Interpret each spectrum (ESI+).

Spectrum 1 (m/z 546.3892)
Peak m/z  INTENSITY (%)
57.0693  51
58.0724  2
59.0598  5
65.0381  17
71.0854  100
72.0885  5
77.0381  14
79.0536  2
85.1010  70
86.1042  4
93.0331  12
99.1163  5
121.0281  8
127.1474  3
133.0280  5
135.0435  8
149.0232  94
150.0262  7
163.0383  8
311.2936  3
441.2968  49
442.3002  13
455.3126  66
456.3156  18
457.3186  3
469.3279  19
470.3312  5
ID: Fragments with one fitting formula: 121.0281 C7H5O2+, 85.1010 C6H13+, 71.0854 C5H11+. Eluted at 901 s.

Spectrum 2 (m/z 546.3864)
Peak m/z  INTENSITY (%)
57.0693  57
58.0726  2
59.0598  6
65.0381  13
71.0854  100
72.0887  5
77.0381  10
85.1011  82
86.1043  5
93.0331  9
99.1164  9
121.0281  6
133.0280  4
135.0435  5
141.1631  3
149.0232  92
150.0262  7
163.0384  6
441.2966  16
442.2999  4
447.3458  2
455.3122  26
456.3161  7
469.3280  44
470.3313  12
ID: Fragments with one fitting formula: 121.0281 C7H5O2+, 85.1011 C6H13+, 71.0854 C5H11+. Eluted at 904 s.

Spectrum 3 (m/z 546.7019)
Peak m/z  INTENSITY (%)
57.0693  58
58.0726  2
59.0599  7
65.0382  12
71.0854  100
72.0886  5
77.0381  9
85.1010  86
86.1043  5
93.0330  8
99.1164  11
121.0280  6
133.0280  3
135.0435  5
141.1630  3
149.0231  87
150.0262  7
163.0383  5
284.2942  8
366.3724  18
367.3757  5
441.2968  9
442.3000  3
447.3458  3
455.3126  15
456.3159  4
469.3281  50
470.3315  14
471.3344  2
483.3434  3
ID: Fragments with one fitting formula: 149.0231 C8H5O3+, 85.1010 C6H13+, 71.0854 C5H11+, 65.0382 C5H5+. Possible markers: 149.0231 (phthalate). Eluted at 906 s.

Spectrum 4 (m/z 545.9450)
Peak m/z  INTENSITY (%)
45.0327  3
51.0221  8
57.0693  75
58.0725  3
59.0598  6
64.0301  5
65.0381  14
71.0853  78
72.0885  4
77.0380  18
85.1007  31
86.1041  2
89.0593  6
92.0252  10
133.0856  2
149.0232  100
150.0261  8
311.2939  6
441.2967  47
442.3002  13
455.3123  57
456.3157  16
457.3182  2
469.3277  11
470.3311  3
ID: Fragments with one fitting formula: 149.0232 C8H5O3+, 71.0853 C5H11+. Possible markers: 149.0232 (phthalate). Eluted at 901 s.

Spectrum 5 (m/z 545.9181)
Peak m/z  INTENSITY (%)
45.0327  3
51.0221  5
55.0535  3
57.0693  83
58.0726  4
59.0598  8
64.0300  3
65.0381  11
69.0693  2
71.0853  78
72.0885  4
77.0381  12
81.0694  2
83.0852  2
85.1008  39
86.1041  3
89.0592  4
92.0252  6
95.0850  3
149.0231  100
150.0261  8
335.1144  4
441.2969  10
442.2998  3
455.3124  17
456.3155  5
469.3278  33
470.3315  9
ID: Fragments with one fitting formula: 149.0231 C8H5O3+, 85.1008 C6H13+, 71.0853 C5H11+. Possible markers: 149.0231 (phthalate). Eluted at 905 s.

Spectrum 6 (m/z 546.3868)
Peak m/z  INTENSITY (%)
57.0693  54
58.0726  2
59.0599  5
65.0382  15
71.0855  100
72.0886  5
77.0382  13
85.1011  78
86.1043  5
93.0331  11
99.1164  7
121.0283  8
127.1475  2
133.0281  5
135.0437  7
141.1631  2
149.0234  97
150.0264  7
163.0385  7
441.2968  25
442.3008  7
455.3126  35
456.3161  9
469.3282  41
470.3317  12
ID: Fragments with one fitting formula: 121.0283 C7H5O2+, 93.0331 C6H5O+, 85.1011 C6H13+, 71.0855 C5H11+, 65.0382 C5H5+. Eluted at 904 s.

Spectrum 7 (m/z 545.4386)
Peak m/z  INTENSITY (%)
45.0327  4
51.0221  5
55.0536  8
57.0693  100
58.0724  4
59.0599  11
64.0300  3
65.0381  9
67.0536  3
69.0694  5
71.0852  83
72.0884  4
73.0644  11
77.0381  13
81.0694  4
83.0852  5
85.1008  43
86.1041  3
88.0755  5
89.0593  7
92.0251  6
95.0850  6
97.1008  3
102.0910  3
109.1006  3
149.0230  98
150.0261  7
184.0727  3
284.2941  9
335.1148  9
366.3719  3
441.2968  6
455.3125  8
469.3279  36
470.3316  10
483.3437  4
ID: Fragments with one fitting formula: 149.0230 C8H5O3+, 89.0593 C4H9O2+, 83.0852 C6H11+, 73.0644 C4H9O+, 71.0852 C5H11+. Possible markers: 149.0230 (phthalate). Eluted at 907 s.

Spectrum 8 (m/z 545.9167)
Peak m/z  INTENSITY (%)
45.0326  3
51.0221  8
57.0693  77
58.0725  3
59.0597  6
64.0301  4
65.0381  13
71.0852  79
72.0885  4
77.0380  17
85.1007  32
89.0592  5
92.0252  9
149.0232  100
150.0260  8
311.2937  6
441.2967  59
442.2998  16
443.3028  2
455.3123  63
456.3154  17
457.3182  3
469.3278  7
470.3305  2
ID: Fragments with one fitting formula: 149.0232 C8H5O3+, 71.0852 C5H11+. Possible markers: 149.0232 (phthalate). Eluted at 900 s.

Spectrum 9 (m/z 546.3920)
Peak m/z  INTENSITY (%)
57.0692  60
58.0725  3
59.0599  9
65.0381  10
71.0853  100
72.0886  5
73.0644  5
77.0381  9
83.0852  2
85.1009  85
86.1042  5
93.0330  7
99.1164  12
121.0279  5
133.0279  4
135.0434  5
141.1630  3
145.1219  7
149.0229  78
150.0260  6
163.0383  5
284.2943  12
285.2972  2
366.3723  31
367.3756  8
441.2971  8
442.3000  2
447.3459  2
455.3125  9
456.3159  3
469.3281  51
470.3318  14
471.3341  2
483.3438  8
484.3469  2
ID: Fragments with one fitting formula: 85.1009 C6H13+, 73.0644 C4H9O+, 71.0853 C5H11+. Eluted at 907 s.

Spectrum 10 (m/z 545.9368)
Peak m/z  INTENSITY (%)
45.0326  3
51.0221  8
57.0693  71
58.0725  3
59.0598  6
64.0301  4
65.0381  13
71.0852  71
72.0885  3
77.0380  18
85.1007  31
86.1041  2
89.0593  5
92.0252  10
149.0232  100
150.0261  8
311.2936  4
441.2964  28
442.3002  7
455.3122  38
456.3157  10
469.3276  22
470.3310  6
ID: Fragments with one fitting formula: 149.0232 C8H5O3+, 71.0852 C5H11+. Possible markers: 149.0232 (phthalate). Eluted at 902 s.

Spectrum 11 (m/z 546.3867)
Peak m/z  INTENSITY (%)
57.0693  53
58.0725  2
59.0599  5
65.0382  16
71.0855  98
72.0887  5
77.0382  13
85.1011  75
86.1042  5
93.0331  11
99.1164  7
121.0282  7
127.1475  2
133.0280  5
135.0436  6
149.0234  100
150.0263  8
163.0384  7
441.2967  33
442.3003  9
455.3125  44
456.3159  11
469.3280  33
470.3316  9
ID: Fragments with one fitting formula: 121.0282 C7H5O2+, 93.0331 C6H5O+, 85.1011 C6H13+, 71.0855 C5H11+, 65.0382 C5H5+. Eluted at 903 s.

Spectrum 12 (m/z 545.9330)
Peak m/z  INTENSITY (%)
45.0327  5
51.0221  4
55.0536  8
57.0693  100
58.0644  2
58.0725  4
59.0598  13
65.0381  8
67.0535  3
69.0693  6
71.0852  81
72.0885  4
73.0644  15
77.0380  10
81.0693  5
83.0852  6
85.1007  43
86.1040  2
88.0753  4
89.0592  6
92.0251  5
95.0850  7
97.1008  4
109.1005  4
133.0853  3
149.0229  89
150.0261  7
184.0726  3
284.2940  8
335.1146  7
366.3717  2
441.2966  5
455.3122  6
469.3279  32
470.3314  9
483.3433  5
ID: Fragments with one fitting formula: 83.0852 C6H11+, 73.0644 C4H9O+, 71.0852 C5H11+. Eluted at 908 s.

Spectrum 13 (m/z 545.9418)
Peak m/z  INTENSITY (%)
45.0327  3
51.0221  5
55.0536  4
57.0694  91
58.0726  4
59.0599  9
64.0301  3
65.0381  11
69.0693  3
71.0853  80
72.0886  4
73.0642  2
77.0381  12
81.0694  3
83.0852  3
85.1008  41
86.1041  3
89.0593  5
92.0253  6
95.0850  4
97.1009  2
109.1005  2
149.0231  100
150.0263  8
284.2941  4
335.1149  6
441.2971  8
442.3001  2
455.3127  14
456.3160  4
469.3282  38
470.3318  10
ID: Fragments with one fitting formula: 149.0231 C8H5O3+, 85.1008 C6H13+, 71.0853 C5H11+. Possible markers: 149.0231 (phthalate). Eluted at 905 s.

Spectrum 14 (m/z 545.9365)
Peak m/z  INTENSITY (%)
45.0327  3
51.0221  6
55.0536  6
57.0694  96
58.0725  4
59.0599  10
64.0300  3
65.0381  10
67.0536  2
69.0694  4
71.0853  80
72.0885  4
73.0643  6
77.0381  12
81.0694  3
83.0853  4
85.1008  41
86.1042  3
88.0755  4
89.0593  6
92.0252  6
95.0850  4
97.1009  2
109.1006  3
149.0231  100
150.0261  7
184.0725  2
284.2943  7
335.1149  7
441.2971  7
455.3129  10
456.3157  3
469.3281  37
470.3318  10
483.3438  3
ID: Fragments with one fitting formula: 149.0231 C8H5O3+, 85.1008 C6H13+, 71.0853 C5H11+. Possible markers: 149.0231 (phthalate). Eluted at 906 s.

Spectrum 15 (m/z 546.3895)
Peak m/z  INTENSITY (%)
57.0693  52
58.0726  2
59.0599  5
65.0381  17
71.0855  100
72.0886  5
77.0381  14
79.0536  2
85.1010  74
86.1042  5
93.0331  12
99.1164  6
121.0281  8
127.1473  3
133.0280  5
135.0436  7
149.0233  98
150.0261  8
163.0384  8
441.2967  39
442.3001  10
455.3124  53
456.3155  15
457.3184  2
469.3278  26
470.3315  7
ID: Fragments with one fitting formula: 121.0281 C7H5O2+, 85.1010 C6H13+, 71.0855 C5H11+. Eluted at 902 s.

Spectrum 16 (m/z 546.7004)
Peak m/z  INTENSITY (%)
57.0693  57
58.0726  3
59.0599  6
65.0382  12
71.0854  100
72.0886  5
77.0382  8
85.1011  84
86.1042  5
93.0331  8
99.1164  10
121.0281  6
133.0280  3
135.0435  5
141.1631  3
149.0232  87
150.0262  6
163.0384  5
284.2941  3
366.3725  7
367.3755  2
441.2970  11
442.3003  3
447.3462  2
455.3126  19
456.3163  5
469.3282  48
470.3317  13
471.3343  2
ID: Fragments with one fitting formula: 149.0232 C8H5O3+, 121.0281 C7H5O2+, 99.1164 C7H15+, 85.1011 C6H13+, 77.0382 C6H5+, 71.0854 C5H11+, 65.0382 C5H5+. Possible markers: 149.0232 (phthalate). Eluted at 905 s.

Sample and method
Source given for the study: Water
Study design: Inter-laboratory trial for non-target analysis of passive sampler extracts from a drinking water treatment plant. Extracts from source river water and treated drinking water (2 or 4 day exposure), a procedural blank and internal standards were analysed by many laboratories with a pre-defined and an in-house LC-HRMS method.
Material: drinking water passive sampler extract
Method: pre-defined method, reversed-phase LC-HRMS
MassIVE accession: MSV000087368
